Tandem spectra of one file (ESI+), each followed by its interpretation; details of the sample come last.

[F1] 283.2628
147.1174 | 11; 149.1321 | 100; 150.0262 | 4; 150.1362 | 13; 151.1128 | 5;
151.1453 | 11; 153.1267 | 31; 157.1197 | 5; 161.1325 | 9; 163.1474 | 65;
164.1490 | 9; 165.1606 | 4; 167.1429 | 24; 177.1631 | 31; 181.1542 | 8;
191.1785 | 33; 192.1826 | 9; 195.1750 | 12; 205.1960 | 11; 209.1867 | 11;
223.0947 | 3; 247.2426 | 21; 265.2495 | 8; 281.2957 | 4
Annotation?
Tentative composition C18H35O2+. The call may need more than this one scan. Confidence 0.65. RT = 173 s.
Peaks: 247.2426 C18H31+; 195.1750 C13H23O+; 167.1429 C11H19O+

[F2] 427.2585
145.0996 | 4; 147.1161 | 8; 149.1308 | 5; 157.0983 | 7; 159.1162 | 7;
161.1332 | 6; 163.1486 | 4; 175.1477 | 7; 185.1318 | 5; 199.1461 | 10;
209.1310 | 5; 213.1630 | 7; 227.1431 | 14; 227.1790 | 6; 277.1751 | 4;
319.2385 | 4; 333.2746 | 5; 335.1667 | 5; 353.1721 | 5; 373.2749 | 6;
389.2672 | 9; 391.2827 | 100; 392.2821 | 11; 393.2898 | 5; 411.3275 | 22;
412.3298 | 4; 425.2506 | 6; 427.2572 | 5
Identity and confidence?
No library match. No formula scored well. Fragments with one fitting formula: 159.1162 C12H15+. RT = 169 s

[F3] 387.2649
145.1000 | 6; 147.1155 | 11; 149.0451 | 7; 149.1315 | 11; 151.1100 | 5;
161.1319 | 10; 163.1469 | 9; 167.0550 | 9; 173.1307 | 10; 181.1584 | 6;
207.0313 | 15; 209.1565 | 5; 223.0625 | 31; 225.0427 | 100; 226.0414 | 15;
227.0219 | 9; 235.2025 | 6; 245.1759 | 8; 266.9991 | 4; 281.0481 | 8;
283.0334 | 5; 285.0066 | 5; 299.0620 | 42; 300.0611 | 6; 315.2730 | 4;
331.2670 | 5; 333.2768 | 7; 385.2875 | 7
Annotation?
The ion is C23H35N2O3+. Some main peaks are unassigned, so the spectrum may be mixed. RT = 169 s

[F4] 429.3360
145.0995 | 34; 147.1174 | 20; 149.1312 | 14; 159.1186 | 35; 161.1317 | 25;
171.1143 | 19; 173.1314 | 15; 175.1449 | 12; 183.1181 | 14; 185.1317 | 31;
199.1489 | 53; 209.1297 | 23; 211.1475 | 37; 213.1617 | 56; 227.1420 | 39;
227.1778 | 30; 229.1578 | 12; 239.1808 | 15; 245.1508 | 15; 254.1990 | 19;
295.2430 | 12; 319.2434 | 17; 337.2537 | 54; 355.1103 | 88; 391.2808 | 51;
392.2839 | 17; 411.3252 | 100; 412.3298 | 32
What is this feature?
The ion is C28H45O3+. This scan alone may not settle the call. RT = 177 s

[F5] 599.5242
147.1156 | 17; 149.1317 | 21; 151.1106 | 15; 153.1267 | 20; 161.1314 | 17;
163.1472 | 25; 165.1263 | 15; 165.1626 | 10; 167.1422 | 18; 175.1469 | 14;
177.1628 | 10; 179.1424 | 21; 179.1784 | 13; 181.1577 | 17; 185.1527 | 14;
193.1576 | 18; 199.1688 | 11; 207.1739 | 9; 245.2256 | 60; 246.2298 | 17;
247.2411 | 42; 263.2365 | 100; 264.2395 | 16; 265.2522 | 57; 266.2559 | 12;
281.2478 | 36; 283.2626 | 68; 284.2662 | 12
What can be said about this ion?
Tentative composition C36H71O6+. Confidence 0.59. RT = 162 s.
Chance of each structure for C36H70O6 [M+H]+: 12-hydroxy-2-(12-hydroxyoctadecanoyloxy)octadecanoic acid, CCCCCCC(O)CCCCCCCCCCC(=O)OC(CCCCCCCCCC(O)CCCCCC)C(=O)O 0.04; CCCCCCC(O)CCCCCCCCCCC(=O)OC(CCCCCC)CCC(O)CCCCCCCC(=O)O (in silico) 0.03; CCCCCCC(CCCCCCCCCCC(=O)O)OC(=O)CCCCCCCCCCC(O)CCCCCCO (in silico) 0.03; none of these 0.90
Peaks: 283.2626 C18H35O2+; 281.2478 C18H33O2+; 265.2522 C18H33O+; 263.2365 C18H31O+; 247.2411 C18H31+; 245.2256 C18H29+; 207.1739 C14H23O+; 199.1688 C12H23O2+; 193.1576 C13H21O+; 185.1527 C11H21O2+; 181.1577 C12H21O+; 179.1784 C13H23+; 179.1424 C12H19O+; 167.1422 C11H19O+; 165.1626 C12H21+; 165.1263 C11H17O+

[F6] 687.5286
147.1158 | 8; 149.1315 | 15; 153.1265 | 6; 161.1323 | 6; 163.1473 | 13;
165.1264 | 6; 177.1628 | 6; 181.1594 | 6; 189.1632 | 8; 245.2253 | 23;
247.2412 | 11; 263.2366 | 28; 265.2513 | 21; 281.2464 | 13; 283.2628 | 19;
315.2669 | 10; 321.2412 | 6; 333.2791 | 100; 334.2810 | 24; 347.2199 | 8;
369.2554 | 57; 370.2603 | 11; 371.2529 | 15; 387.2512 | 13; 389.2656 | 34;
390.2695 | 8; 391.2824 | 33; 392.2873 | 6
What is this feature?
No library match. No formula scored well. RT = 165 s

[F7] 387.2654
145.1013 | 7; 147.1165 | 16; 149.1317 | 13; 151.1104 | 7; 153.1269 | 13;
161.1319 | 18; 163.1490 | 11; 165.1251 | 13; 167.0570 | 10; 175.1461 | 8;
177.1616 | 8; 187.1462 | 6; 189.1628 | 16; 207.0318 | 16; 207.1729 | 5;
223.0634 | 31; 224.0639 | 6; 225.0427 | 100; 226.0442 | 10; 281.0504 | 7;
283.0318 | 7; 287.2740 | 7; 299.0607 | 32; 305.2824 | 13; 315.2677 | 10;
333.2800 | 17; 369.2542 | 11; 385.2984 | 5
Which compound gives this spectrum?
The ion is C23H35N2O3+. Some main peaks are unassigned, so the spectrum may be mixed. RT = 164 s

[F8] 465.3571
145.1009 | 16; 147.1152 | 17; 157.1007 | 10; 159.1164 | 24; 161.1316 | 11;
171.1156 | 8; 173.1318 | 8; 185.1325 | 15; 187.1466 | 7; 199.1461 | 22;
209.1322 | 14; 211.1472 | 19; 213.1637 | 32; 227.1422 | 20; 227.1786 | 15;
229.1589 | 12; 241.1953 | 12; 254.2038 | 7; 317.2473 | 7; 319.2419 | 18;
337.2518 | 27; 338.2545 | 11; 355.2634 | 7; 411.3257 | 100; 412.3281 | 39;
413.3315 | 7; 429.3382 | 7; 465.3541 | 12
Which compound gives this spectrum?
C28H49O5+; most likely C28H48O5 as [M+H]+. No structure assigned. Class: Steroids and steroid derivatives. Confidence 0.86. RT = 183 s.
Chance of each structure for C28H48O5 [M+H]+: CCCCOC(=O)CCC(C)C1CCC2C3C(O)CC4CC(O)CCC4(C)C3CC(O)C12C 0.19; CC(C)COC(=O)CCC(C)C1CCC2C3C(O)CC4CC(O)CCC4(C)C3CC(O)C12C 0.15; CC(CCC(=O)OC(C)(C)C)C1CCC2C3C(O)CC4CC(O)CCC4(C)C3CC(O)C12C 0.06; none of these 0.60
Peaks: 465.3541 C28H49O5+ (precursor); 411.3257 C28H43O2+; 317.2473 C21H33O2+; 241.1953 C18H25+; 229.1589 C16H21O+; 227.1786 C17H23+; 227.1422 C16H19O+; 213.1637 C16H21+; 211.1472 C16H19+; 209.1322 C16H17+; 185.1325 C14H17+; 173.1318 C13H17+; 171.1156 C13H15+; 159.1164 C12H15+; 157.1007 C12H13+

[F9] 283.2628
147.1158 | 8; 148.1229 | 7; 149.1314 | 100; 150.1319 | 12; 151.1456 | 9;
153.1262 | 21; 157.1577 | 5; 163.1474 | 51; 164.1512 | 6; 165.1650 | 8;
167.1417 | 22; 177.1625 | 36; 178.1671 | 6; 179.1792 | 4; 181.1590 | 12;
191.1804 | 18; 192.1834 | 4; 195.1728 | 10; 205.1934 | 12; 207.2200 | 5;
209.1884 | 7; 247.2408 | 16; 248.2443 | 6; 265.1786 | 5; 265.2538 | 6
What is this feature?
Tentative composition C18H35O2+. The call may need more than this one scan. RT = 176 s

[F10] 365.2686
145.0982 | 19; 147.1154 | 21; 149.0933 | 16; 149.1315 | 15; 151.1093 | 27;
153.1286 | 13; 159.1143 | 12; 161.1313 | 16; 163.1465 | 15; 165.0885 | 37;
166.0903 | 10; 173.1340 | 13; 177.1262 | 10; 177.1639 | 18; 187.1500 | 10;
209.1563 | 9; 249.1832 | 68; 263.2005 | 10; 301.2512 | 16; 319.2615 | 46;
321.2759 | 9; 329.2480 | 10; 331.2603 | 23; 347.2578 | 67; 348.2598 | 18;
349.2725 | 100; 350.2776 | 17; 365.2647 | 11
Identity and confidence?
C22H37O4+; most likely C22H36O4 as [M+H]+. No structure assigned. RT = 184 s

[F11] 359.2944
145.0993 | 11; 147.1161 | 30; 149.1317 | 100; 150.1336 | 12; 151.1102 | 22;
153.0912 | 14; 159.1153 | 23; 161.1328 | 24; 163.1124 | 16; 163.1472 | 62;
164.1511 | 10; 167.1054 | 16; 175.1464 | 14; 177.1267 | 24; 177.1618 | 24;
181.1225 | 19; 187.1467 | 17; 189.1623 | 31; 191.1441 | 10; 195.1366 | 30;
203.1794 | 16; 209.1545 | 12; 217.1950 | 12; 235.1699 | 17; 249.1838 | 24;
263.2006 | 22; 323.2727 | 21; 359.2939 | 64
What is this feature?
[M+H-H2O]+ of C24H40O3; a weak lead is Lithocholic acid, CC(CCC(=O)O)C1CCC2C3CCC4CC(O)CCC4(C)C3CCC12C or something close to it. Confidence 0.68. RT = 182 s.
Peaks: 359.2939 C24H39O2+ (precursor); 323.2727 C24H35+; 263.2006 C17H27O2+; 249.1838 C16H25O2+; 235.1699 C15H23O2+; 217.1950 C16H25+; 203.1794 C15H23+; 195.1366 C12H19O2+; 181.1225 C11H17O2+; 177.1267 C12H17O+; 167.1054 C10H15O2+; 163.1124 C11H15O+; 153.0912 C9H13O2+

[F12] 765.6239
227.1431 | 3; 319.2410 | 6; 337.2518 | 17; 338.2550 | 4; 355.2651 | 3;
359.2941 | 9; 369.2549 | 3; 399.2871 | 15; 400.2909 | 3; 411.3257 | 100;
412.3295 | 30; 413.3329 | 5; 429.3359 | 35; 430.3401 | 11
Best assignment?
Tentative composition C46H85O8+. Confidence 0.51. RT = 183 s.
Peaks: 411.3257 C28H43O2+; 399.2871 C26H39O3+; 359.2941 C24H39O2+; 337.2518 C24H33O+; 319.2410 C24H31+

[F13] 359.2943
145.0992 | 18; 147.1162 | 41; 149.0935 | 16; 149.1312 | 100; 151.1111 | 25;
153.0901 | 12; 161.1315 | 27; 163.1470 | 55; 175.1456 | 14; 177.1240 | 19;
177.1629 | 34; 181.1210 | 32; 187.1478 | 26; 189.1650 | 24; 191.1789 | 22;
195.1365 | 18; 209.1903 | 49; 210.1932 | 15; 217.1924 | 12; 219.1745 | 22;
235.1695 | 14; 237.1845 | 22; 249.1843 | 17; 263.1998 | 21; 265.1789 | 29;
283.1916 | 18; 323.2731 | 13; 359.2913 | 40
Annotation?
[M+H-H2O]+ of C24H40O3; a weak lead is Lithocholic acid, CC(CCC(=O)O)C1CCC2C3CCC4CC(O)CCC4(C)C3CCC12C or something close to it. Confidence 0.66. RT = 177 s.
Peaks: 359.2913 C24H39O2+ (precursor); 323.2731 C24H35+; 263.1998 C17H27O2+; 249.1843 C16H25O2+; 237.1845 C15H25O2+; 235.1695 C15H23O2+; 219.1745 C15H23O+; 209.1903 C14H25O+; 191.1789 C14H23+; 187.1478 C14H19+; 181.1210 C11H17O2+; 153.0901 C9H13O2+

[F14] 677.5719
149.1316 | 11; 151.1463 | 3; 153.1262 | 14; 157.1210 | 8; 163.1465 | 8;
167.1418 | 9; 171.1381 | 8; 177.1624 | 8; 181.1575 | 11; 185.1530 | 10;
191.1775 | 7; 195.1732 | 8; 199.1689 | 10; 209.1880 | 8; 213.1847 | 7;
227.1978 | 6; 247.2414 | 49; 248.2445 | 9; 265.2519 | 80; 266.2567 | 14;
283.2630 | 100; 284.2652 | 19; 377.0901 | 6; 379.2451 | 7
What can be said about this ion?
Tentative composition C42H77O6+. This scan alone may not settle the call. Confidence 0.78. RT = 176 s.
Peaks: 283.2630 C18H35O2+; 265.2519 C18H33O+; 247.2414 C18H31+; 213.1847 C13H25O2+; 199.1689 C12H23O2+; 195.1732 C13H23O+; 185.1530 C11H21O2+; 181.1575 C12H21O+; 171.1381 C10H19O2+; 167.1418 C11H19O+

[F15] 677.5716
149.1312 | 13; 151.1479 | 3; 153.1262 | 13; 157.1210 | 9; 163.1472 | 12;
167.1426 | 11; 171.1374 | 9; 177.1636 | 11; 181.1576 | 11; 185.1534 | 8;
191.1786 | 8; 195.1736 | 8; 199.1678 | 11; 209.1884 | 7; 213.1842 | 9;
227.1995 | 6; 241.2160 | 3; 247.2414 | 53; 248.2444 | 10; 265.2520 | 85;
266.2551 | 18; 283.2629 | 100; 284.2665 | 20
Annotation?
Tentative composition C42H77O6+. This scan alone may not settle the call. Confidence 0.76. RT = 181 s.
Peaks: 283.2629 C18H35O2+; 265.2520 C18H33O+; 247.2414 C18H31+; 227.1995 C14H27O2+; 213.1842 C13H25O2+; 195.1736 C13H23O+; 191.1786 C14H23+; 185.1534 C11H21O2+; 181.1576 C12H21O+; 171.1374 C10H19O2+; 167.1426 C11H19O+

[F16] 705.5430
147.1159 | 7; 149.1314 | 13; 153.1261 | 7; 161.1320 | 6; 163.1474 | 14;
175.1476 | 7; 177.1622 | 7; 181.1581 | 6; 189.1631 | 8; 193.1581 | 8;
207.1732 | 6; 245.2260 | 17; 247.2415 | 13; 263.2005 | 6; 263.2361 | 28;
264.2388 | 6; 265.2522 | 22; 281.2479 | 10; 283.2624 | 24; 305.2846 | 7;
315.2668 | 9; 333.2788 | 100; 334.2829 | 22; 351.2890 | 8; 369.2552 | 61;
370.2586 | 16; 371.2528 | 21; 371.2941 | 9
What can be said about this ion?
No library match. No formula scored well. RT = 163 s

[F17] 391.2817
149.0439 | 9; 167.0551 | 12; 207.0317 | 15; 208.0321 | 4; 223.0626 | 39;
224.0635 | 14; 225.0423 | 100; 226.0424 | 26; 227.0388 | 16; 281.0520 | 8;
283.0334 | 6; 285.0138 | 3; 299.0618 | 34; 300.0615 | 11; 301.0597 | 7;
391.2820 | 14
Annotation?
Likely siloxane background ion. Confidence 0.95. RT = 179 s

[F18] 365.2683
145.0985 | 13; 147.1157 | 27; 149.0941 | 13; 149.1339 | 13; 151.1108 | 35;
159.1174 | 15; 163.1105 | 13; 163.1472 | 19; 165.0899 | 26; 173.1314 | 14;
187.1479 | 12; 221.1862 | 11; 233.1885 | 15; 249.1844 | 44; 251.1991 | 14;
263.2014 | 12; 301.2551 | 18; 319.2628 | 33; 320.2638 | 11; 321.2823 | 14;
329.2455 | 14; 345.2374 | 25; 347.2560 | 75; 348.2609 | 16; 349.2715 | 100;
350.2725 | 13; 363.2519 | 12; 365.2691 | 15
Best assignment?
The ion is C22H37O4+. Confidence 0.99. RT = 180 s.
Peaks: 365.2691 C22H37O4+ (precursor); 347.2560 C22H35O3+; 329.2455 C22H33O2+; 319.2628 C21H35O2+; 251.1991 C16H27O2+; 249.1844 C16H25O2+; 233.1885 C16H25O+; 187.1479 C14H19+; 173.1314 C13H17+; 165.0899 C10H13O2+; 163.1105 C11H15O+; 159.1174 C12H15+

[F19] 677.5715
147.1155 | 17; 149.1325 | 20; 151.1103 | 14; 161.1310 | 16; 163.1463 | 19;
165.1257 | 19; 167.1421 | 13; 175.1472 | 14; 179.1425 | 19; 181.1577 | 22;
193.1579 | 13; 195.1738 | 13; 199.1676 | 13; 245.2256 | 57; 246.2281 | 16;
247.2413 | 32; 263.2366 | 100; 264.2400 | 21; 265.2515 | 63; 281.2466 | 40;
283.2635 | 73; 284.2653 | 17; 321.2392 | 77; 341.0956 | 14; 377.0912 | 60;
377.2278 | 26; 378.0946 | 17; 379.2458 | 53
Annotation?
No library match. No formula scored well. RT = 166 s

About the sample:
Acquired on: maXis
Sample metadata: run type: standard; method: LC-MS/MS, maXis Q-ToF, positive mode; material: synthetic acyl ester mixture with fatty acid C22:2
Study: Synthetic mixtures of acyl esters
